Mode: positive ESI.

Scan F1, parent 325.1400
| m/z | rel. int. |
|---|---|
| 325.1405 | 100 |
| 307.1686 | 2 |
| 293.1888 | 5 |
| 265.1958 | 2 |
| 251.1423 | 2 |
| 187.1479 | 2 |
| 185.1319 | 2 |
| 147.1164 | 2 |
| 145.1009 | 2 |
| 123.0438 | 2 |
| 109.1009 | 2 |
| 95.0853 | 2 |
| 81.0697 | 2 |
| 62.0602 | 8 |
Likely formula C18H22O4 ([M+Na]+, ion C18H22NaO4+). Another ion of the same compound would help confirm this. Confidence 0.85. Elutes at 5.6 min.
Assigned peaks: 325.1405 = C18H22NaO4+ precursor; 251.1423 = C18H19O+; 187.1479 = C14H19+; 185.1319 = C14H17+; 147.1164 = C11H15+; 145.1009 = C11H13+; 123.0438 = C7H7O2+; 109.1009 = C8H13+; 95.0853 = C7H11+; 81.0697 = C6H9+

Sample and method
Organism or sample type: Alternaria
Instrument: Q Exactive
Time: 3 weeks
Method: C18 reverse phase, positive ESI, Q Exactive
Extract: ethyl acetate
Material: fungal culture extract
Dataset: Chemical and Genetic Fungal Diversity
MassIVE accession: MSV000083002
